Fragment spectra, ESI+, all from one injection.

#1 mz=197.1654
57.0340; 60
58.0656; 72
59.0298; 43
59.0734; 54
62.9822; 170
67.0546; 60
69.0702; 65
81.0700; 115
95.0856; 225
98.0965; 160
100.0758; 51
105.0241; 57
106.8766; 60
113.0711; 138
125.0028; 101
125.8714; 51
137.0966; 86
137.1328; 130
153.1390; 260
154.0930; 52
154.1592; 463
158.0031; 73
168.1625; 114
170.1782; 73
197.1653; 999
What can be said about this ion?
Tentative composition C11H21N2O+. Eluted at 226 s.
Peaks:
  m/z 197.1653 precursor
  m/z 154.1592 C10H20N+ (HNCO lost)
  m/z 153.1390 C9H17N2+ (C2H4O lost)
  m/z 137.1328 C10H17+ (CH4N2O lost)
  m/z 137.0966 C9H13O+ (C2H8N2 lost)
  m/z 113.0711 C5H9N2O+ (C6H12 lost)
  m/z 100.0758 C5H10NO+ (C6H11N lost)
  m/z 98.0965 C6H12N+ (C5H9NO lost)
  m/z 95.0856 C7H11+
  m/z 81.0700 C6H9+
  m/z 69.0702 C5H9+
  m/z 67.0546 C5H7+
  m/z 58.0656 C3H8N+
  m/z 57.0340 C3H5O+
Ranked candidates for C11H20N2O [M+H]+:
  15% CC(C)=CCCC(C)=CCNC(N)=O (in silico)
  85% none of these

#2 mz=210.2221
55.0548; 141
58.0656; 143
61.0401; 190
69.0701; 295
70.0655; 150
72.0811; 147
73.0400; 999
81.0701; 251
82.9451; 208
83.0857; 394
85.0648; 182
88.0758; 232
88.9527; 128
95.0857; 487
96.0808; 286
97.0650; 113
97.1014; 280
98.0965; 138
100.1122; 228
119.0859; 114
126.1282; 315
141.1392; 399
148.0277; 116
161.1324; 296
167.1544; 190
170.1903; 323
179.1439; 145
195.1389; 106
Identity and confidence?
Tentative composition C14H28N+. Another ion of the same compound would help confirm this. Eluted at 228 s.
Peaks:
  m/z 170.1903 C11H24N+ (C3H4 lost)
  m/z 126.1282 C8H16N+ (C6H12 lost)
  m/z 100.1122 C6H14N+
  m/z 98.0965 C6H12N+
  m/z 97.1014 C7H13+
  m/z 96.0808 C6H10N+
  m/z 95.0857 C7H11+
  m/z 83.0857 C6H11+
  m/z 81.0701 C6H9+
  m/z 72.0811 C4H10N+
  m/z 70.0655 C4H8N+
  m/z 69.0701 C5H9+
  m/z 58.0656 C3H8N+
  m/z 55.0548 C4H7+

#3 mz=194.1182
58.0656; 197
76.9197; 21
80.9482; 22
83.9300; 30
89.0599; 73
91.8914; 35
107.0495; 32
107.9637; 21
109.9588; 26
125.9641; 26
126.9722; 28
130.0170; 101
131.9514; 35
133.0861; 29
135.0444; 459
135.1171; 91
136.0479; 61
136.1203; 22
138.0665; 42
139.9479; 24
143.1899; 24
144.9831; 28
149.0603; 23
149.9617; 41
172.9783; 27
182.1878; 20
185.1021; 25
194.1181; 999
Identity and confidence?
Tentative composition C11H16NO2+. Eluted at 228 s.
Peaks:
  m/z 194.1181 precursor
  m/z 149.0603 C9H9O2+ (C2H7N lost)
  m/z 135.1171 C10H15+ (CHNO2 lost)
  m/z 135.0444 C8H7O2+ (C3H9N lost)
  m/z 107.0495 C7H7O+ (C4H9NO lost)
  m/z 58.0656 C3H8N+
Ranked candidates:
  34% (3-carboxyphenyl)methyl-trimethylazanium, C[N+](C)(C)Cc1cccc(C(=O)O)c1 as [M]+
  12% (4-carboxyphenyl)methyl-trimethylazanium, C[N+](C)(C)Cc1ccc(C(=O)O)cc1 as [M]+
  5% 1,3-Benzodioxolylbutanamine, CCC(N)Cc1ccc2c(c1)OCO2 as [M+H]+
  49% none of these

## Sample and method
Species: Homo sapiens
Acquired on: Q Exactive
Run details: material: serum
Title: U19 T1000 Serum Untargeted Metabolomics
Accession: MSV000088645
